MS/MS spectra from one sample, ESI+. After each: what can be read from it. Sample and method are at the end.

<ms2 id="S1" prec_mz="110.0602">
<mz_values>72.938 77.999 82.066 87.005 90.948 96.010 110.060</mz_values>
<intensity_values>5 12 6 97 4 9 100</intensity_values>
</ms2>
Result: Tentative composition C6H8NO+. Much of the strong signal is not assigned to this ion. RT = 15.9 min

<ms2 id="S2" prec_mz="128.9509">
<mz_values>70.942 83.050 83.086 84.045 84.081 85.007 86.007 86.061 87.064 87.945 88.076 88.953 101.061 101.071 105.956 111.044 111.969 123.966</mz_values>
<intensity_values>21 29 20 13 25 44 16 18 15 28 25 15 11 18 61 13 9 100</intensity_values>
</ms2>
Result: No annotation. RT = 16.0 min

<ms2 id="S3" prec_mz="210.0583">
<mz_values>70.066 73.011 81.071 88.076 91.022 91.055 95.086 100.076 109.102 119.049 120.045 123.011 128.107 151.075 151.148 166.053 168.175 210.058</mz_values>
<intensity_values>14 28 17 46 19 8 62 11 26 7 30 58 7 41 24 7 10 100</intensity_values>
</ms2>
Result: Fragments with one fitting formula: 95.086 C7H11+. RT = 16.0 min

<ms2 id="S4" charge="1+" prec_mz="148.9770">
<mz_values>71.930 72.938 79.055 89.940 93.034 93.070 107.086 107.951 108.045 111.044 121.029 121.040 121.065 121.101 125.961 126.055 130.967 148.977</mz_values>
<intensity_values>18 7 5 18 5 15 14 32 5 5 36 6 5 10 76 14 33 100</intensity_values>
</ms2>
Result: Probably not a sample metabolite as such: iron adduct ion, FeC2H7NO3+. RT = 15.8 min

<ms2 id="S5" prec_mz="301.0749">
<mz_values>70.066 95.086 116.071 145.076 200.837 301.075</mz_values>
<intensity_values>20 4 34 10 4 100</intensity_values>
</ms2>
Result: Fragments with one fitting formula: 145.076 C9H9N2+, 95.086 C7H11+. RT = 16.0 min

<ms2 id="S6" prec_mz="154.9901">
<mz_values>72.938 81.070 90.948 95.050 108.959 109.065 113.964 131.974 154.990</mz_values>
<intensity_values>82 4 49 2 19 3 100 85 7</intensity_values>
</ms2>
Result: Likely inorganic or metal-containing ion. RT = 16.0 min

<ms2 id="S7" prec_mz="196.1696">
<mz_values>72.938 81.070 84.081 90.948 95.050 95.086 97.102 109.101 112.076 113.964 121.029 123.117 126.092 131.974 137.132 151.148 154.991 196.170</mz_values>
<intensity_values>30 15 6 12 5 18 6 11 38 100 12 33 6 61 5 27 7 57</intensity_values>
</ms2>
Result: Tentative composition C12H22NO+. Much of the strong signal is not assigned to this ion. RT = 15.9 min

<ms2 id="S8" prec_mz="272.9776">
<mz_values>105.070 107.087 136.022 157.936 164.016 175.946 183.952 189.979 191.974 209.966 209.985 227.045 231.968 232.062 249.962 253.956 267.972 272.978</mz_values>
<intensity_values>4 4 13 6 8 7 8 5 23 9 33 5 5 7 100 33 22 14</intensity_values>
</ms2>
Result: Likely inorganic or metal-containing ion. RT = 15.9 min

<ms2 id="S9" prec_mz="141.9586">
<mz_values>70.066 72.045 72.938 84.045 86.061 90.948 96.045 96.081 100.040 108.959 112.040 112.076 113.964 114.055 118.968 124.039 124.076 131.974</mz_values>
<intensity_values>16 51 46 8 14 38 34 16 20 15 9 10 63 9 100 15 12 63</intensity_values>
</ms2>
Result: Probably not a sample metabolite as such: chromium adduct ion, CrC2H4NO3+. RT = 15.9 min

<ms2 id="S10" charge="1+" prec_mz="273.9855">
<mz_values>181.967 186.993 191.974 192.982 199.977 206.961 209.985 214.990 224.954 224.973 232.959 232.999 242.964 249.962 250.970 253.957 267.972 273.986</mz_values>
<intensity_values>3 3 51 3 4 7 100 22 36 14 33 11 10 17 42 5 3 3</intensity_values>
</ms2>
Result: Likely inorganic or metal-containing ion. RT = 16.0 min

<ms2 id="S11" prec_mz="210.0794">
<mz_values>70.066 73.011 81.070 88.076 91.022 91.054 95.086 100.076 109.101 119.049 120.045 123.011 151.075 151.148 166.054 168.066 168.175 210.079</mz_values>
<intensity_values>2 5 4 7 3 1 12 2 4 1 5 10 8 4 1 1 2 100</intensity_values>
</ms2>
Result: [M+H]+ of C7H15NO4S; probably 3[N-Morpholino]propane sulfonic acid, O=S(=O)(O)CCCN1CCOCC1 or a near isomer. RT = 16.0 min.
Ranked candidates: 3[N-Morpholino]propane sulfonic acid, O=S(=O)(O)CCCN1CCOCC1 as [M+H]+, p=24% | 3-[bis(2-hydroxyethyl)amino]propane-1-sulfonic acid, O=S(=O)(O)CCCN(CCO)CCO as [M+H-H2O]+, p=9% | other, p=67%
Peak formulas, by exact mass: m/z 210.079 C7H16NO4S+ (precursor) | m/z 166.054 C5H12NO3S+ (loss of C2H4O) | m/z 123.011 C3H7O3S+ (loss of C4H9NO) | m/z 120.045 C7H6NO+ (loss of H10O3S) | m/z 100.076 C5H10NO+ | m/z 95.086 C7H11+ | m/z 91.054 C7H7+ | m/z 91.022 C3H7OS+ | m/z 88.076 C4H10NO+ | m/z 81.070 C6H9+ | m/z 73.011 C3H5S+ | m/z 70.066 C4H8N+

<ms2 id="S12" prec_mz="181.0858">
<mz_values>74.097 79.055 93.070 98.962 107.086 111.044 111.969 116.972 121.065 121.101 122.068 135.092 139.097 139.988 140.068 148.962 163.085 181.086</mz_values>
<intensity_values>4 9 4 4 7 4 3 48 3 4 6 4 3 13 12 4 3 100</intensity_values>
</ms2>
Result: C10H13O3+; most likely C10H12O3 as [M+H]+. No structure assigned. RT = 15.9 min

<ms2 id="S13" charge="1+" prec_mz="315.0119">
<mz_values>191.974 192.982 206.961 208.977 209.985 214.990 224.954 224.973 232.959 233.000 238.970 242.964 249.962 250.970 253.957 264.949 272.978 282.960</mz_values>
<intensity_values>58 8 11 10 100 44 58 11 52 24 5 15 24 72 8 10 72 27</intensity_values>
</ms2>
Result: Likely inorganic or metal-containing ion. RT = 16.0 min

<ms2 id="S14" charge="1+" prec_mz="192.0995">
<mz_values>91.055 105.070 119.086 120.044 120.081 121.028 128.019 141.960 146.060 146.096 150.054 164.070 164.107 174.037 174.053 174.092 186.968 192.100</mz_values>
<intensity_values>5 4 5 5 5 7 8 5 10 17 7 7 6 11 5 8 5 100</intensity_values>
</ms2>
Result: Mass differences fit C2H4 to 164.070. Fragments with one fitting formula: 146.060 C9H8NO+, 120.081 C8H10N+, 120.044 C7H6NO+. RT = 15.8 min

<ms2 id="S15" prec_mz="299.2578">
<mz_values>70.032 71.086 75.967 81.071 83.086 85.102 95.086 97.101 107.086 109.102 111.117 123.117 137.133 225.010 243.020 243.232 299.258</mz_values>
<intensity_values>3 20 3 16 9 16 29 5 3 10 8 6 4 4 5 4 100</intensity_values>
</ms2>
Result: A weak lead: MG 15:0, C18H36O4, [M+H-H2O]+. RT = 15.9 min.
Peak formulas, by exact mass: m/z 299.258 C18H35O3+ (precursor) | m/z 243.232 C15H31O2+ (loss of C3H4O) | m/z 137.133 C10H17+ | m/z 123.117 C9H15+ | m/z 111.117 C8H15+ | m/z 109.102 C8H13+ | m/z 107.086 C8H11+ | m/z 97.101 C7H13+ | m/z 95.086 C7H11+ | m/z 85.102 C6H13+ | m/z 83.086 C6H11+ | m/z 81.071 C6H9+ | m/z 71.086 C5H11+

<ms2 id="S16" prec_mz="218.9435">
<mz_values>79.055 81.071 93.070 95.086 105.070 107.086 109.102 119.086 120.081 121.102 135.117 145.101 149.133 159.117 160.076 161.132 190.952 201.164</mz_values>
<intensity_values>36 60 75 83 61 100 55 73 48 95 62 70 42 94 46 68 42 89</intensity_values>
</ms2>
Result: No confident match or formula. RT = 15.8 min

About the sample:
Organism or sample type: Streptomyces scabiei
Acquired on: Q Exactive
This injection: genotype: wild type; extract: ethyl acetate; medium: modified MYM agar; strain: 87.22
Dataset: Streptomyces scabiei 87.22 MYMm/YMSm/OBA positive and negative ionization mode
